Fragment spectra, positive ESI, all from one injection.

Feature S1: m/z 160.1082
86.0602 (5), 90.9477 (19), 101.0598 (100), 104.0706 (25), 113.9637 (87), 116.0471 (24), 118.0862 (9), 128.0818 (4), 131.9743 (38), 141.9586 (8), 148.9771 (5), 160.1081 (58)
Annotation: Assigned ions: 118.0862 C5H12NO2+, 104.0706 C4H10NO2+, 101.0598 C5H9O2+. Ion C6H14N3O2+, likely [M+H]+ of C6H13N3O2; structure open. RT 25 s.

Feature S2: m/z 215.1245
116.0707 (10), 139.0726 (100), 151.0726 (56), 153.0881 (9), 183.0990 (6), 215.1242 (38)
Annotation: [M+H]+ of C7H14N6O2; a weak lead is 2-N,4-N-bis(methoxymethyl)-1,3,5-triazine-2,4,6-triamine, COCNc1nc(N)nc(NCOC)n1 or something close to it. Estimated probability 0.51. RT 27 s.
Ranked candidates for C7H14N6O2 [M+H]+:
30% 2-N,2-N-bis(methoxymethyl)-1,3,5-triazine-2,4,6-triamine, COCN(COC)c1nc(N)nc(N)n1
30% 2-N,4-N-bis(methoxymethyl)-1,3,5-triazine-2,4,6-triamine, COCNc1nc(N)nc(NCOC)n1
40% none of these

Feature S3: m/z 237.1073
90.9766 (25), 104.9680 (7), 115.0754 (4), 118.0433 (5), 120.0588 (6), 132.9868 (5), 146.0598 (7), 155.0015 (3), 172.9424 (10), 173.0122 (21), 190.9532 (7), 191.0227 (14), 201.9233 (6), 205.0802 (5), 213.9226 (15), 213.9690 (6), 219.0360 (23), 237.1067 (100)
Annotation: Neutral losses: CH4O to 205.0802. The ion is C7H14N6NaO2+. Another ion of the same compound would help confirm this. RT 31 s.

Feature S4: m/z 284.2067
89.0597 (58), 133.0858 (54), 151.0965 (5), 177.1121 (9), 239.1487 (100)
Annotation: Neutral losses: C2H7N to 239.1487. Fragments: 239.1487 C10H23O6+, 151.0965 C6H15O4+, 89.0597 C4H9O2+. [M+NH4]+ of C12H26O6; best candidate, uncertain: 3,6,9,12,15-Pentaoxaheptadecan-1-ol, CCOCCOCCOCCOCCOCCO. Likely class: Organooxygen compounds. Estimated probability 0.55. RT 58 s.
Ranked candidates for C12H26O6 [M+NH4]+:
55% 3,6,9,12,15-Pentaoxaheptadecan-1-ol, CCOCCOCCOCCOCCOCCO
45% none of these

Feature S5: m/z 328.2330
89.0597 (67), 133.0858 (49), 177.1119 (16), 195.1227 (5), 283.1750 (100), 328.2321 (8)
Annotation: Neutral losses: C2H7N to 283.1750. Assigned ions: 283.1750 C12H27O7+, 195.1227 C8H19O5+, 89.0597 C4H9O2+. [M+NH4]+ of C14H30O7; best candidate, uncertain: CCOCCOCCOCCOCCOCCOCCO. Likely class: Organooxygen compounds. Estimated probability 0.63. RT 102 s.
Ranked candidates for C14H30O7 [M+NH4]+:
63% CCOCCOCCOCCOCCOCCOCCO
37% none of these

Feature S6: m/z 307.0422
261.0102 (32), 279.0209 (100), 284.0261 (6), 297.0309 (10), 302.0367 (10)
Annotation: Likely metal adduct ion. Estimated probability 0.52. RT 132 s.

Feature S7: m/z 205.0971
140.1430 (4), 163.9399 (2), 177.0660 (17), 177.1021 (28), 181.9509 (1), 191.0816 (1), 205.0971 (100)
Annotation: Neutral losses: C2H4 to 177.0660. Main product ions: 191.0816 C10H11N2O2+, 177.0660 C9H9N2O2+. Ion C11H13N2O2+, likely [M+H]+ of C11H12N2O2; structure open. Estimated probability 0.90. RT 133 s.
Ranked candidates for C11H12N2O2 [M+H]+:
28% Fenozolone, CCNC1=NC(=O)C(c2ccccc2)O1
5% Thozalinone, CN(C)C1=NC(=O)C(c2ccccc2)O1
67% none of these

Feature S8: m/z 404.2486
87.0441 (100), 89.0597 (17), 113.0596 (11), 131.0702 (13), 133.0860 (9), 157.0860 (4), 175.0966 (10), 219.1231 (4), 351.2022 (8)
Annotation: Tentative composition C16H38NO10+. The call may need more than this one scan. Estimated probability 0.52. RT 133 s.

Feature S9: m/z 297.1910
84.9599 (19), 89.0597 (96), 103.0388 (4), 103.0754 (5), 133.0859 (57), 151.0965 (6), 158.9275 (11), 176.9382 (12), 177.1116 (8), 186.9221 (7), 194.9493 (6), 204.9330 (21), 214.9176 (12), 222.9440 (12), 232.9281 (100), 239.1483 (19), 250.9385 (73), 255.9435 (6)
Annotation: Fragments: 239.1483 C10H23O6+, 151.0965 C6H15O4+, 89.0597 C4H9O2+. Ion C13H29O7+, likely [M+H]+ of C13H28O7; structure open. Much of the strong signal is not assigned to this ion. RT 133 s.

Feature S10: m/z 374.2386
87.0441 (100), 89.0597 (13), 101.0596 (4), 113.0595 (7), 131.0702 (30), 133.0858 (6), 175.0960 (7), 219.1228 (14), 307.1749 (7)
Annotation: Assigned ions: 307.1749 C14H27O7+, 131.0702 C6H11O3+, 89.0597 C4H9O2+, 87.0441 C4H7O2+. Tentative composition C15H36NO9+. Estimated probability 0.66. RT 135 s.
Ranked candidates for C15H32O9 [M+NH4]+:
41% COC(O)COCCOCCOCCOCCOCCOCCO
59% none of these

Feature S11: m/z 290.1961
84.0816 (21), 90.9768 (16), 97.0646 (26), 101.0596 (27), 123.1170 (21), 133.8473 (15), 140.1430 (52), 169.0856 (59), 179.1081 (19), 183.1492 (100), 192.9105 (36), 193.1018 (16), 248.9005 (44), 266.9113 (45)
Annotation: Fragments with one fitting formula: 140.1430 C9H18N+, 123.1170 C9H15+, 101.0596 C5H9O2+. RT 136 s.

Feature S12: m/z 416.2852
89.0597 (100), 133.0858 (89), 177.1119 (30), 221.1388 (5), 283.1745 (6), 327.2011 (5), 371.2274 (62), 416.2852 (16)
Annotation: Neutral losses: C2H7N to 371.2274. Fragment formulas: 371.2274 C16H35O9+, 283.1745 C12H27O7+, 89.0597 C4H9O2+. Ion C18H42NO9+, likely [M+NH4]+ of C18H38O9; structure open. Estimated probability 0.84. RT 139 s.
Ranked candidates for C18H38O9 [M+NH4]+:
41% 3,6,9,12,15,18,21,24-octaoxahexacosan-1-ol, CCOCCOCCOCCOCCOCCOCCOCCOCCO
59% none of these

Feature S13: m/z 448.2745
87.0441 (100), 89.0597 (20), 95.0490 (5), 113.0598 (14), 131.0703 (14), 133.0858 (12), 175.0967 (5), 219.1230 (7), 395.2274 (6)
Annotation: Fragments: 131.0703 C6H11O3+, 113.0598 C6H9O2+, 89.0597 C4H9O2+, 87.0441 C4H7O2+. Tentative composition C18H42NO11+. Estimated probability 0.66. RT 139 s.

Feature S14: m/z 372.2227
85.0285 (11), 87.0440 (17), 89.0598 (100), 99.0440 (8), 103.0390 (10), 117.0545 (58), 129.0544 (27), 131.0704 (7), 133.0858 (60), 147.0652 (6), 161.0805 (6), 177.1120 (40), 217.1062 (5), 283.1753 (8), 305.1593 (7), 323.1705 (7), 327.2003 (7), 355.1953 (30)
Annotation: Neutral losses: NH3 to 355.1953. Main product ions: 355.1953 C15H31O9+, 117.0545 C5H9O3+, 89.0598 C4H9O2+. [M+NH4]+ of C15H30O9; best candidate, uncertain: COC(=O)COCCOCCOCCOCCOCCOCCO. Likely class: Carboxylic acids and derivatives. Estimated probability 0.70. RT 143 s.
Ranked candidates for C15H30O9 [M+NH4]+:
70% COC(=O)COCCOCCOCCOCCOCCOCCO
5% O=C(O)CCOCCOCCOCCOCCOCCOCCO
25% none of these

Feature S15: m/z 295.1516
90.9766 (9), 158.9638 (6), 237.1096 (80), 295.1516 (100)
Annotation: Tentative composition C14H24NaO5+. Estimated probability 0.73. RT 144 s.
Ranked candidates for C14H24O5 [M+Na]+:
11% COC(=O)CCCC=CCC1OC(C)(C)OC1CO
89% none of these

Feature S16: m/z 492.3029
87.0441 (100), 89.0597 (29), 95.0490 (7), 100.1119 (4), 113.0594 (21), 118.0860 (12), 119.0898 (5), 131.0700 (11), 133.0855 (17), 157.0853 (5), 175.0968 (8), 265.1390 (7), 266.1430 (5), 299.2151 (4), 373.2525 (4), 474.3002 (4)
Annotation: Main product ions: 131.0700 C6H11O3+, 113.0594 C6H9O2+, 89.0597 C4H9O2+, 87.0441 C4H7O2+. [M+NH4]+ of C20H42O12; a weak lead is OCCOCCOCCOCCOCCOOCCOCCOCCOCCOCCO or something close to it. Likely class: Organooxygen compounds. Estimated probability 0.52. RT 145 s.
Ranked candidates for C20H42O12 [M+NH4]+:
20% OCCOCCOCCOCCOCCOOCCOCCOCCOCCOCCO
80% none of these

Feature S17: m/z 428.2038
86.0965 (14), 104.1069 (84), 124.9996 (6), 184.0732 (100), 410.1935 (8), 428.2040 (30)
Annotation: Fragments: 410.1935 C17H33NO8P+, 184.0732 C5H15NO4P+, 104.1069 C5H14NO+, 86.0965 C5H12N+. Likely the lipid LPC 9:1;O2 (C17H34NO9P, [M+H]+). Estimated probability 0.78. RT 149 s.

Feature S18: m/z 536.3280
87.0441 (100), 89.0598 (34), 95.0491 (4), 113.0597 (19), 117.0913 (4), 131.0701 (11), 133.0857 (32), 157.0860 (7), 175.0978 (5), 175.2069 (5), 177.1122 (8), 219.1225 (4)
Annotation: Assigned ions: 131.0701 C6H11O3+, 113.0597 C6H9O2+, 89.0598 C4H9O2+, 87.0441 C4H7O2+. Ion C22H50NO13+, likely [M+NH4]+ of C22H46O13; structure open. Likely class: Organooxygen compounds. Estimated probability 0.84. RT 150 s.

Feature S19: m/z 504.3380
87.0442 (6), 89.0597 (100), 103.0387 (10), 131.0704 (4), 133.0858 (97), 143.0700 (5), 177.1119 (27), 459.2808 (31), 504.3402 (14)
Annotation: Neutral losses: C2H7N to 459.2808. Fragments: 459.2808 C20H43O11+, 89.0597 C4H9O2+. [M+NH4]+ of C22H46O11; best candidate, uncertain: CCOCCOCCOCCOCCOCCOCCOCCOCCOCCOCCO. Likely class: Organooxygen compounds. Estimated probability 0.63. RT 150 s.
Ranked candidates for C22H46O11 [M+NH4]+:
63% CCOCCOCCOCCOCCOCCOCCOCCOCCOCCOCCO
3% OCCOCCOCCOCCOCCCCOCCOCCOCCOCCOCCO
34% none of these

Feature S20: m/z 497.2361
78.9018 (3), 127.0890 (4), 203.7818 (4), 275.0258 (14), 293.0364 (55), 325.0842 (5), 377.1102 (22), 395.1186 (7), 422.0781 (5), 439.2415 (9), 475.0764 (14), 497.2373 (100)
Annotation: The ion is C20H42KO11+. Another ion of the same compound would help confirm this. Much of the strong signal is not assigned to this ion. RT 151 s.

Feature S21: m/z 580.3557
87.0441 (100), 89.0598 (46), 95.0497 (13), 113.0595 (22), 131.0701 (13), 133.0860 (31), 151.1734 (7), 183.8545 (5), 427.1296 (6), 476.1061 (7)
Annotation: Peaks explained: 89.0598 C4H9O2+, 87.0441 C4H7O2+. Tentative composition C24H54NO14+. Likely class: Organooxygen compounds. Estimated probability 0.66. RT 153 s.
Ranked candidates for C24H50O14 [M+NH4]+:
20% OCCOCCOCCOCCOCCOCCOCCOCCOCCOCCOCCOCCOO
4% OCCOCCOCCOCCOCCOCCOOCCOCCOCCOCCOCCOCCO
76% none of these

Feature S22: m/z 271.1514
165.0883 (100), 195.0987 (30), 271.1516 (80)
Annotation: No confident match or formula. RT 155 s.

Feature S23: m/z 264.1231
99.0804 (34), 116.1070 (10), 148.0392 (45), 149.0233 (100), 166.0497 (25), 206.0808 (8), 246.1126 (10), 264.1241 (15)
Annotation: Neutral losses: H2O to 246.1126. Fragments: 149.0233 C8H5O3+, 148.0392 C8H6NO2+, 99.0804 C6H11O+. [M+H]+ of C14H17NO4; best candidate, uncertain: 2-[(4-hydroxycyclohexyl)carbamoyl]benzoic acid, O=C(O)c1ccccc1C(=O)NC1CCC(O)CC1. Likely class: Benzene and substituted derivatives. Estimated probability 0.59. RT 156 s.
Ranked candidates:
59% 2-[(4-hydroxycyclohexyl)carbamoyl]benzoic acid, O=C(O)c1ccccc1C(=O)NC1CCC(O)CC1 as [M+H]+
4% Phthalofyne, C#CC(C)(CC)OC(=O)c1ccccc1C(=O)O as [M+NH4]+
37% none of these

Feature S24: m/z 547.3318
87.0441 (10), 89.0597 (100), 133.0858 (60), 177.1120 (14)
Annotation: Fragments: 89.0597 C4H9O2+, 87.0441 C4H7O2+. [M+H]+ of C24H50O13, probably dodecaethylene glycol, OCCOCCOCCOCCOCCOCCOCCOCCOCCOCCOCCOCCO. Likely class: Organooxygen compounds. Estimated probability 0.84. RT 157 s.
Ranked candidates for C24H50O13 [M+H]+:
84% dodecaethylene glycol, OCCOCCOCCOCCOCCOCCOCCOCCOCCOCCOCCOCCO
16% none of these

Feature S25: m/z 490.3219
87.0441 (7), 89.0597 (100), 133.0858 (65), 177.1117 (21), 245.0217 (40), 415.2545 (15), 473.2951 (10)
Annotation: [M+NH4]+ of C21H44O11; best candidate, uncertain: COCCOCCOCCOCCOCCOCCOCCOCCOCCOCCO. Estimated probability 0.70. RT 158 s.
Ranked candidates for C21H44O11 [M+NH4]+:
70% COCCOCCOCCOCCOCCOCCOCCOCCOCCOCCO
30% none of these

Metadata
Sample origin: Tunicata
Instrument: Q Exactive
Preparation in this study: Frozen tunicate tissue extracted with dichloromethane-methanol (2:1); reverse phase C18 LC, ESI positive, Q Exactive.
Method: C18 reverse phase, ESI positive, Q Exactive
Strain: Didemnum sp - Orange
Material: tunicate tissue
Extract: dichloromethane-methanol (2:1)
Data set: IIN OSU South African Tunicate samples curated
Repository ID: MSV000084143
